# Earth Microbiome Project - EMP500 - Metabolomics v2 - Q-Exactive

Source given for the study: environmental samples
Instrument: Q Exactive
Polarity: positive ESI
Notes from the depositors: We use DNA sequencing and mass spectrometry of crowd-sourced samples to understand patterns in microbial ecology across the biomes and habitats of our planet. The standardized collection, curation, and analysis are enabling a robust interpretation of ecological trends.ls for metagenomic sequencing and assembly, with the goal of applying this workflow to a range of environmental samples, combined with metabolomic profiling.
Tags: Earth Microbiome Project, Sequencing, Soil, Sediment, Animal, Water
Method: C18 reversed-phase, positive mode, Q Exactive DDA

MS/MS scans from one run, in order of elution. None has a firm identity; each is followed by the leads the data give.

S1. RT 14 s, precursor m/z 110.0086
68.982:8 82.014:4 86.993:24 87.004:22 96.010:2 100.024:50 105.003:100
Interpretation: Reads as magnesium adduct ion (MgC3H4NO2+). (p = 0.96)

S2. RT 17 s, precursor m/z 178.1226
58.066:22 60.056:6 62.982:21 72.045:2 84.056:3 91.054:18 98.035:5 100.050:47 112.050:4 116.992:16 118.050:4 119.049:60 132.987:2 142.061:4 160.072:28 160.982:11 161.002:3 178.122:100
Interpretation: Best ion formula, uncertain: C11H16NO+.

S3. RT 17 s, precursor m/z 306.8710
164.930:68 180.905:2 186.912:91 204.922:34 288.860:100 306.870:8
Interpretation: Likely inorganic or metal-containing ion. (p = 0.80)

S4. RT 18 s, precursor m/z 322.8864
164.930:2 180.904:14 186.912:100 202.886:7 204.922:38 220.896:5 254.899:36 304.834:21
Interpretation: Likely inorganic or metal-containing ion. (p = 0.80)

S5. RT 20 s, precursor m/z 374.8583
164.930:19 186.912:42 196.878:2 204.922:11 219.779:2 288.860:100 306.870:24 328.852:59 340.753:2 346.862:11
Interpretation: Likely inorganic or metal-containing ion. (p = 0.80)

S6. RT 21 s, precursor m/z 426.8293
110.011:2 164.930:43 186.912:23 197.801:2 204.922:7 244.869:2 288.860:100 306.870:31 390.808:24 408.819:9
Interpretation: Likely inorganic or metal-containing ion. (p = 0.80)

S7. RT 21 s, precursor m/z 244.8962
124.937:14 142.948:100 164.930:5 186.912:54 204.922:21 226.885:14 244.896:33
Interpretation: Likely inorganic or metal-containing ion. (p = 0.80)

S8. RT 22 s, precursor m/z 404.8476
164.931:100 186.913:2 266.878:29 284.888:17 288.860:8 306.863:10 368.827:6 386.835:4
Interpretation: Likely inorganic or metal-containing ion. (p = 0.80)

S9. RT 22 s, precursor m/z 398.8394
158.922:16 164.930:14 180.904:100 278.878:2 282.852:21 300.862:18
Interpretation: Likely inorganic or metal-containing ion. (p = 0.80)

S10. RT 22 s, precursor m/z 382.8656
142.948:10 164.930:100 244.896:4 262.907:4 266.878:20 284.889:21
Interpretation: Likely inorganic or metal-containing ion. (p = 0.80)

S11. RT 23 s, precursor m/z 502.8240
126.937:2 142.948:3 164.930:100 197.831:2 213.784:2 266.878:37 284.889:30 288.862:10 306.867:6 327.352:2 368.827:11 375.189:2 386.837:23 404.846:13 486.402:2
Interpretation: Likely inorganic or metal-containing ion. (p = 0.80)

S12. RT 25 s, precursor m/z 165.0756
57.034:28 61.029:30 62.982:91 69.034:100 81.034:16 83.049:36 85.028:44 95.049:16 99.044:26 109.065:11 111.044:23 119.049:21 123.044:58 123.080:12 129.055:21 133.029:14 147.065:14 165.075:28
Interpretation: Likely formula C6H12O5 ([M+H]+, ion C6H13O5+). Class: Organooxygen compounds. (p = 0.80).
Chance of each structure: 0.33 1,5-anhydro-glucitol, OCC1OCC(O)C(O)C1O as [M+H]+; 0.14 Mannitol, OCC(O)C(O)C(O)C(O)CO as [M+H-H2O]+; 0.10 2,4-bis(hydroxymethyl)oxolane-3,4-diol, OCC1OCC(O)(CO)C1O as [M+H]+; 0.07 2-[(1R)-1,2-dihydroxyethyl]oxolane-3,4-diol, OCC(O)C1OCC(O)C1O as [M+H]+; 0.36 other
Fragment ions: 165.075 C6H13O5+ (precursor); 147.065 C6H11O4+; 129.055 C6H9O3+; 111.044 C6H7O2+; 99.044 C5H7O2+; 85.028 C4H5O2+; 83.049 C5H7O+; 81.034 C5H5O+; 69.034 C4H5O+; 61.029 C2H5O2+; 57.034 C3H5O+

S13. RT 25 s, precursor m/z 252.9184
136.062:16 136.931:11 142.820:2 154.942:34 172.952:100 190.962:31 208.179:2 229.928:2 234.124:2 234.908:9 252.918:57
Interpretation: Likely inorganic or metal-containing ion. (p = 0.80)

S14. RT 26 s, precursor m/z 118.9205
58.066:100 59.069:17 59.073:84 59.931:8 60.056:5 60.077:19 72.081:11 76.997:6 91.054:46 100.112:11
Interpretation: No annotation.

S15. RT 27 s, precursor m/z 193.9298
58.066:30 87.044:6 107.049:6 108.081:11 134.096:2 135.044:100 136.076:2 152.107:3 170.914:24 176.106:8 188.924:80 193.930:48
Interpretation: Likely inorganic or metal-containing ion. A better scan would help confirm this. (p = 0.78)

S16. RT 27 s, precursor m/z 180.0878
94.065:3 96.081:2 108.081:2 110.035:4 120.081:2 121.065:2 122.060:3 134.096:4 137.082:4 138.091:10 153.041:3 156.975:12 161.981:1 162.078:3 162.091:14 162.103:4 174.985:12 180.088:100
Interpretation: Ion formula C7H10N5O+; adduct and structure open. A better scan would help confirm this.

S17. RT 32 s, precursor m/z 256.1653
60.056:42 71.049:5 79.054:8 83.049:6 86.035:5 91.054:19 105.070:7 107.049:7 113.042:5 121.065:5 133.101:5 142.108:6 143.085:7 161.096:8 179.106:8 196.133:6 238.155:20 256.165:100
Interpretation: Best ion formula, uncertain: C12H22N3O3+. A better scan would help confirm this. (p = 0.75).
Fragment ions: 256.165 C12H22N3O3+ (precursor); 238.155 C12H20N3O2+; 196.133 C11H18NO2+; 179.106 C11H15O2+; 161.096 C11H13O+; 143.085 C11H11+; 133.101 C10H13+; 121.065 C8H9O+; 107.049 C7H7O+; 105.070 C8H9+; 91.054 C7H7+; 83.049 C5H7O+; 79.054 C6H7+; 71.049 C4H7O+

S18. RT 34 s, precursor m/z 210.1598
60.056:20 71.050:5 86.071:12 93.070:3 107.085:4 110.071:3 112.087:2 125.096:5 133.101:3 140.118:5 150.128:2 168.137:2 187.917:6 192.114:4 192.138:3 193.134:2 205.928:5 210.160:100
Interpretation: Best ion formula, uncertain: C11H20N3O+. (p = 0.66).
Fragment ions: 210.160 C11H20N3O+ (precursor); 193.134 C11H17N2O+; 168.137 C10H18NO+; 150.128 C10H16N+; 140.118 C7H14N3+; 133.101 C10H13+; 125.096 C8H13O+; 112.087 C5H10N3+; 110.071 C5H8N3+; 107.085 C8H11+; 93.070 C7H9+; 86.071 C3H8N3+; 71.050 C4H7O+

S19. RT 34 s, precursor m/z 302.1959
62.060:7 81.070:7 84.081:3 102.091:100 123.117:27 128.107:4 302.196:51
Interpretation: [M+H]+ of C15H27NO5; best candidate, uncertain: CC1(C)CC(OC(=O)CCC(=O)O)CC(C)(C)N1CCO. (p = 0.65).
Chance of each structure for C15H27NO5 [M+H]+: 0.65 CC1(C)CC(OC(=O)CCC(=O)O)CC(C)(C)N1CCO; 0.05 CC1(C)CC(O)CC(C)(C)N1CCOC(=O)CCC(=O)O; 0.04 CCON1C(C)(C)CC(OC(=O)CCC(=O)O)CC1(C)C; 0.03 CC(O)N1C(C)(C)CC(OC(=O)CCC(=O)O)CC1(C)C; 0.23 other
Fragment ions: 302.196 C15H28NO5+ (precursor); 123.117 C9H15+; 102.091 C5H12NO+; 81.070 C6H9+; 62.060 C2H8NO+

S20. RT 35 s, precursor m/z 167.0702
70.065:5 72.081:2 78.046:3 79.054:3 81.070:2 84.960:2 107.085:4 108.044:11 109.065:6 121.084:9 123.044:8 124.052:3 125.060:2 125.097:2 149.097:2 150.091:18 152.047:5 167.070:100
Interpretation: Precursor loses C2H2O to 125.060, C3H2O3 to 81.070. By mass alone: 125.060 C7H9O2+, 123.044 C7H7O2+, 109.065 C7H9O+, 108.044 C6H6NO+, 107.085 C8H11+, 81.070 C6H9+, 79.054 C6H7+.

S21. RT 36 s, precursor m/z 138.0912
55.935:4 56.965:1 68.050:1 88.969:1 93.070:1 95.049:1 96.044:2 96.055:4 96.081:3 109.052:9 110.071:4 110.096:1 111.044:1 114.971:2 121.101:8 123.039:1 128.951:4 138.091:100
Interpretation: Likely formula C8H11NO ([M+H]+, ion C8H12NO+).

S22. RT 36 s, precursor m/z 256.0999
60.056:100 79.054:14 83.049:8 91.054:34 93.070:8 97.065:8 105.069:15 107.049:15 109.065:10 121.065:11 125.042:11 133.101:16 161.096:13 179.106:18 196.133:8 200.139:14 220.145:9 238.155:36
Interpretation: By mass alone: 133.101 C10H13+, 121.065 C8H9O+, 109.065 C7H9O+, 107.049 C7H7O+, 105.069 C8H9+, 97.065 C6H9O+, 93.070 C7H9+, 91.054 C7H7+, 83.049 C5H7O+, 79.054 C6H7+.

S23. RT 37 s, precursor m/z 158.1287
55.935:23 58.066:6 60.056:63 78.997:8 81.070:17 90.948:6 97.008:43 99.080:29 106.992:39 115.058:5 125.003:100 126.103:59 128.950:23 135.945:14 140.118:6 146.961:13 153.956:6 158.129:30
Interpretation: Best ion formula, uncertain: C7H16N3O+. Much of the strong signal is not assigned to this ion.

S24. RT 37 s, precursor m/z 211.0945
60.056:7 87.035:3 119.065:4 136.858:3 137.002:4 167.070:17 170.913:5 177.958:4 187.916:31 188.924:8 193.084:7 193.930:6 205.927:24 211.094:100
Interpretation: Likely inorganic or metal-containing ion. A better scan would help confirm this. (p = 0.78)

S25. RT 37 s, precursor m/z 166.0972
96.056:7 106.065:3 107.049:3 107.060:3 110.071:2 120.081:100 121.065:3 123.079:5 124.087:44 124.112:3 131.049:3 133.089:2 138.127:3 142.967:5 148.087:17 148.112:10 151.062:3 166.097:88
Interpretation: Likely formula C8H11N3O ([M+H]+, ion C8H12N3O+).
